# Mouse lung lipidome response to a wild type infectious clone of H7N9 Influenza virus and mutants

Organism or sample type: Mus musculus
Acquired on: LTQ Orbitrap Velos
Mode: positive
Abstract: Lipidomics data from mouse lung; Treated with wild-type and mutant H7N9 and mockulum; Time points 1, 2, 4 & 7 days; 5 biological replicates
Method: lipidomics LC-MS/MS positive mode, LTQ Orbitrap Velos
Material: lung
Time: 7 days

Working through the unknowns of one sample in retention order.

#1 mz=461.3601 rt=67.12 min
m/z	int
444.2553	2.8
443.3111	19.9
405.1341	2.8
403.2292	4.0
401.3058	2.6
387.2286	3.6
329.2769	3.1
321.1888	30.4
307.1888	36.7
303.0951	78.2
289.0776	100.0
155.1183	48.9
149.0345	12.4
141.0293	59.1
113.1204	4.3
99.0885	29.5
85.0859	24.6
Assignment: Tentative composition C29H49O4+. A better scan would help confirm this. Some main peaks are unassigned, so the spectrum may be mixed.

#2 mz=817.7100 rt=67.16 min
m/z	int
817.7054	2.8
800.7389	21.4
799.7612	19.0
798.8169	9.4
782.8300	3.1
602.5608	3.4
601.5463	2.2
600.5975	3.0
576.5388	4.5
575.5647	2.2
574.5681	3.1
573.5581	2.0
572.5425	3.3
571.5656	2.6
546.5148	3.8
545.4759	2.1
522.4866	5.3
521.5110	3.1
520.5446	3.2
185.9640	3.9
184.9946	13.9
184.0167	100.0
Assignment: Tentative composition C47H98N2O6P+. A better scan would help confirm this.

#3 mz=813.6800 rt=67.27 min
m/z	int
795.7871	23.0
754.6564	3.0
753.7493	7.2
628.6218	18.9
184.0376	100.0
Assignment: A weak lead: SM 42:2;O2, C47H93N2O6P, [M+H]+. A better scan would help confirm this. Confidence 0.64.
Assigned peaks: 184.0376 C11H6NO2+

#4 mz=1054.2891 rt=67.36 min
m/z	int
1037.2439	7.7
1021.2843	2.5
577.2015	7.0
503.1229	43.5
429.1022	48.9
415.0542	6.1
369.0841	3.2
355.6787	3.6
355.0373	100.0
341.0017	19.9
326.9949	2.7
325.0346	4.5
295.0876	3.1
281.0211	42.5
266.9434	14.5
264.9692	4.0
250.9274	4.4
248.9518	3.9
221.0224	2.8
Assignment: Reads as siloxane background ion. A better scan would help confirm this. Confidence 0.93.

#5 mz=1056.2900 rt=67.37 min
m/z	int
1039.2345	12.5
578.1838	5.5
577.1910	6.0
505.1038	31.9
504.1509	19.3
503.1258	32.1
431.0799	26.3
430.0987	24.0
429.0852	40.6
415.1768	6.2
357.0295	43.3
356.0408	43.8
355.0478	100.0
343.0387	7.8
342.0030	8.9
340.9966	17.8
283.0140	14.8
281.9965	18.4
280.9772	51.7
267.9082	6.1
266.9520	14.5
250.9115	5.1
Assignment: Reads as siloxane background ion. A better scan would help confirm this. Confidence 0.93.

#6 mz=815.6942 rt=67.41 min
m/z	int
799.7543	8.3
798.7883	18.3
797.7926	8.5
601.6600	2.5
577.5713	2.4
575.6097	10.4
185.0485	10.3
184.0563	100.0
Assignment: Ion formula C47H96N2O6P+; adduct and structure open. A better scan would help confirm this. Some main peaks are unassigned, so the spectrum may be mixed.

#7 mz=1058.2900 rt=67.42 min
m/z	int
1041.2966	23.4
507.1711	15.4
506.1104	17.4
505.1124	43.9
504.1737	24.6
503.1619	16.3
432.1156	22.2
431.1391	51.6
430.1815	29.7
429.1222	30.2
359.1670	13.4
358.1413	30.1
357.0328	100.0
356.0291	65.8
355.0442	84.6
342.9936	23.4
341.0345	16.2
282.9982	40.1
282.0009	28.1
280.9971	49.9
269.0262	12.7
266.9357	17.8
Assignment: Reads as siloxane background ion. A better scan would help confirm this. Confidence 0.93.

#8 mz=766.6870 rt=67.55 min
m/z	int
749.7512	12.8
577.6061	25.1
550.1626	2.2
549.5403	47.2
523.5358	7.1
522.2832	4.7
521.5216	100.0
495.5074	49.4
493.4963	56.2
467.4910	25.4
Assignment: Ion formula C47H92NO6+; adduct and structure open. A better scan would help confirm this.
